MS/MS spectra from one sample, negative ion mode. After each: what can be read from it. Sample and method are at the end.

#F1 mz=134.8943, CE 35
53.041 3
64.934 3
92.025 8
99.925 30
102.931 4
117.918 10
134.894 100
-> Likely inorganic or metal-containing ion. Confidence 0.80. It comes off at 566 s.

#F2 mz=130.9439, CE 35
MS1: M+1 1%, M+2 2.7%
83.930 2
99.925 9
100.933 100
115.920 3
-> Likely inorganic or metal-containing ion. Confidence 0.80. It comes off at 567 s.

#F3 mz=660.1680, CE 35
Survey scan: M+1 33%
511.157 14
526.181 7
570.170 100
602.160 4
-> Formula candidates: C41H26NO8- (score 0.26, explains 100%). It comes off at 567 s.

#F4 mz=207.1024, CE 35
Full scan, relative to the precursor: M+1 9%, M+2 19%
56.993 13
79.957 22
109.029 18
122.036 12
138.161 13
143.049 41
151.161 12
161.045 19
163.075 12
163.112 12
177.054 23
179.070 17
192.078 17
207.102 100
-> Ion formula C12H15O3-; adduct and structure open. This scan alone may not settle the call. Confidence 0.94. It comes off at 567 s.
Peaks:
  109.029: C6H5O2- loss of C6H10O
  122.036: C7H6O2-•
  143.049: C10H7O- loss of C2H8O2
  163.075: C10H11O2- loss of C2H4O
  163.112: C11H15O- loss of CO2
  177.054: C10H9O3- loss of C2H6
  179.070: C10H11O3- loss of C2H4
  192.078: C11H12O3-•
  207.102: precursor

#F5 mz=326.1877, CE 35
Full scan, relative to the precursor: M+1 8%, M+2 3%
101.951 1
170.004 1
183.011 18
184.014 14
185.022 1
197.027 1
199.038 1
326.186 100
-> Likely formula C18H30O3S ([M-H]-, ion C18H29O3S-). What was isolated is the M+1 isotope of that ion. Confidence 0.93. It comes off at 568 s.

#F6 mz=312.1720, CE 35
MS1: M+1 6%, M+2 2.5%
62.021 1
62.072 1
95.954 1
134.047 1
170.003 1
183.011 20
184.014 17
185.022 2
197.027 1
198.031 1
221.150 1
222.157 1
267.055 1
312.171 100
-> Likely formula C17H28O3S ([M-H]-, ion C17H27O3S-). Class: Benzene and substituted derivatives. What was isolated is the M+1 isotope of that ion. Confidence 0.93. It comes off at 568 s.

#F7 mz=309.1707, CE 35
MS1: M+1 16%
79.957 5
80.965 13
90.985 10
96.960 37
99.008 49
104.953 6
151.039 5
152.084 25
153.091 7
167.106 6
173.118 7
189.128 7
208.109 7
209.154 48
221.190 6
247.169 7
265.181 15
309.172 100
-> Neutral losses: CO2 to 265.181. It comes off at 568 s.

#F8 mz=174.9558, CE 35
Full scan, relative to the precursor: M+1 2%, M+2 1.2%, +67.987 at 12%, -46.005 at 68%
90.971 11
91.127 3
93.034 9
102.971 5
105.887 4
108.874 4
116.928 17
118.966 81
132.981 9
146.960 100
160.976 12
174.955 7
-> Probably not a sample metabolite as such: calcium adduct ion, CaC3H3O6-. Confidence 0.89. It comes off at 568 s.

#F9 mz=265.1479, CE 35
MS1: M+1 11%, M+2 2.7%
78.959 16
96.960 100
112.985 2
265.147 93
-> Likely formula C12H26O4S ([M-H]-, ion C12H25O4S-). This scan alone may not settle the call. Confidence 0.86. It comes off at 568 s.
Chance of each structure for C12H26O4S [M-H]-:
  Dodecyl sulfate, CCCCCCCCCCCCOS(=O)(=O)O (28%)
  dodecan-5-yl hydrogen sulfate, CCCCCCCC(CCCC)OS(=O)(=O)O (5%)
  dodecan-6-yl hydrogen sulfate, CCCCCCC(CCCCC)OS(=O)(=O)O (4%)
  dodecan-4-yl hydrogen sulfate, CCCCCCCCC(CCC)OS(=O)(=O)O (4%)
  7-methylundecyl hydrogen sulfate, CCCCC(C)CCCCCCOS(=O)(=O)O (3%)
  none of these (56%)
Peaks:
  96.960: HO4S-
  265.147: precursor

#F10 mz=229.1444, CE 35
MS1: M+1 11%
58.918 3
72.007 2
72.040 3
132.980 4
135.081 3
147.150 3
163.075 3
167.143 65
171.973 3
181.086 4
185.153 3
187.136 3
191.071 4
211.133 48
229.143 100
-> Tentatively Dodecanedioic acid, O=C(O)CCCCCCCCCCC(=O)O or a related isomer (C12H22O4, [M-H]-). Confidence 0.54. It comes off at 569 s.
Chance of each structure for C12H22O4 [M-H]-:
  Dodecanedioic acid, O=C(O)CCCCCCCCCCC(=O)O (54%)
  none of these (46%)
Peaks:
  135.081: C9H11O- loss of C3H10O3
  163.075: C10H11O2- loss of C2H10O2
  167.143: C11H19O- loss of CH2O3
  181.086: C10H13O3- loss of C2H8O
  185.153: C11H21O2- loss of CO2
  211.133: C12H19O3- loss of H2O
  229.143: precursor

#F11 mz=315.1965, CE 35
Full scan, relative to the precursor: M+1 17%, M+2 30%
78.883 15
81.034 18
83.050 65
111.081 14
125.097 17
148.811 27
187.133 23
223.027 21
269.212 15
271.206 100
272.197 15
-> Best ion formula, uncertain: C20H27O3-. Confidence 0.88. It comes off at 570 s.
Peaks:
  81.034: C5H5O-
  83.050: C5H7O-
  111.081: C7H11O-
  125.097: C8H13O-
  187.133: C10H19O3-
  271.206: C19H27O- loss of CO2

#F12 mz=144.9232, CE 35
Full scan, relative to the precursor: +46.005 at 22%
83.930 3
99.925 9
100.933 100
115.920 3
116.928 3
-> Likely inorganic or metal-containing ion. Confidence 0.80. It comes off at 571 s.

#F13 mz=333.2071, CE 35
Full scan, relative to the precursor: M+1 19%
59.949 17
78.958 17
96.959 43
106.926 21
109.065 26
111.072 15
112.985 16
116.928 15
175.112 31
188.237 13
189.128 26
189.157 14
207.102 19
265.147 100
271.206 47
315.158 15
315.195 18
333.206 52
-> Ion formula C20H29O4-; adduct and structure open. It comes off at 572 s.

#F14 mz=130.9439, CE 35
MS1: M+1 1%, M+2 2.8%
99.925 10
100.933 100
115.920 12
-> Likely inorganic or metal-containing ion. Confidence 0.80. It comes off at 572 s.

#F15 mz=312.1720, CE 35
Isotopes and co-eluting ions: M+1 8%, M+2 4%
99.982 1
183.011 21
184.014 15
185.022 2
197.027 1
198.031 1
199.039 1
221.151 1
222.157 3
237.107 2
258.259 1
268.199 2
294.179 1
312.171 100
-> Ion formula C17H27O3S-; adduct and structure open. What was isolated is the M+1 isotope of that ion. It comes off at 573 s.

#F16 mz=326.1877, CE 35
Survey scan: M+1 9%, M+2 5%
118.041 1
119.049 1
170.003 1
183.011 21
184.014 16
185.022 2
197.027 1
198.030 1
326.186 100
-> Tentatively 4-dodecan-6-ylbenzenesulfonic acid, CCCCCCC(CCCCC)c1ccc(S(=O)(=O)O)cc1 or a related isomer (C18H30O3S, [M-H]-). Class: Benzene and substituted derivatives. What was isolated is the M+1 isotope of that ion. Confidence 0.51. It comes off at 573 s.

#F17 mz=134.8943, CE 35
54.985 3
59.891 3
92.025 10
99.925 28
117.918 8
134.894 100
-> Likely inorganic or metal-containing ion. Confidence 0.80. It comes off at 573 s.

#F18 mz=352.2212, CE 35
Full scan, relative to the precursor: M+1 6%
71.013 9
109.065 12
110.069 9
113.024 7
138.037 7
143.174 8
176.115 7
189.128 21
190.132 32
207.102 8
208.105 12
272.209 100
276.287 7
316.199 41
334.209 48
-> Ion formula C20H31O5-; adduct and structure open. What was isolated is the M+1 isotope of that ion. It comes off at 573 s.

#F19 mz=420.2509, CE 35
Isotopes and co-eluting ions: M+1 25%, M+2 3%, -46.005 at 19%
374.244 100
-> Ion formula C22H34N3O5-; adduct and structure open. Class: Benzene and substituted derivatives. This scan alone may not settle the call. Confidence 0.96. It comes off at 574 s.
Peaks:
  374.244: C21H32N3O3- loss of CH2O2

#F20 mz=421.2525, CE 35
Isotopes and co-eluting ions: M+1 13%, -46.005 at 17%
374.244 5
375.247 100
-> Ion formula C22H34N3O5-; adduct and structure open. What was isolated is the M+1 isotope of that ion. It comes off at 574 s.

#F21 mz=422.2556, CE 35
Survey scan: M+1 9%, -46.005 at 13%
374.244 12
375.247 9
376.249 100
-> Best ion formula, uncertain: C22H34N3O5-. What was isolated is the M+2 isotope of that ion. It comes off at 574 s.

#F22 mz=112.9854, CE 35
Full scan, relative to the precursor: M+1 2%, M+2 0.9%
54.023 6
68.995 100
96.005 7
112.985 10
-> Tentatively Trifluoroacetic acid, O=C(O)C(F)(F)F (C2HF3O2, [M-H]-). Confidence 0.60. It comes off at 574 s.
Chance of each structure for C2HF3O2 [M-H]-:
  Trifluoroacetic acid, O=C(O)C(F)(F)F (60%)
  none of these (40%)
Peaks:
  68.995: CF3- loss of CO2
  112.985: precursor

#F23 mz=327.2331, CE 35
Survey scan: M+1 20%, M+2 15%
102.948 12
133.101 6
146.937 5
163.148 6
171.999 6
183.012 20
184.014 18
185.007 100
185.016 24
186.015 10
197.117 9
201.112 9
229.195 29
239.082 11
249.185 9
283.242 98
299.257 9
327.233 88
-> Ion formula C22H31O2-; adduct and structure open. It comes off at 576 s.

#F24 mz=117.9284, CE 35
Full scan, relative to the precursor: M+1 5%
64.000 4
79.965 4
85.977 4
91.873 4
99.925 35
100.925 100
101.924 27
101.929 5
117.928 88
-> Likely inorganic or metal-containing ion. This scan alone may not settle the call. Confidence 0.78. It comes off at 577 s.

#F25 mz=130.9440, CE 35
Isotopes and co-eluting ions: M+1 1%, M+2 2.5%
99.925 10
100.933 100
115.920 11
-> Likely inorganic or metal-containing ion. Confidence 0.80. It comes off at 577 s.

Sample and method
Source: Homo sapiens
Instrument: Thermo Fusion Tribrid Orbitrap
Clinical group: ulcerative colitis
Treatment: after FMT-AID
Material: colon biopsy
Sample: factor: Post-FMT; chromatography: Reversed phase; ACQUITY UPLC CSH C18 (100 x 1 mm, 1.7 um); sample source: Biopsy
Project: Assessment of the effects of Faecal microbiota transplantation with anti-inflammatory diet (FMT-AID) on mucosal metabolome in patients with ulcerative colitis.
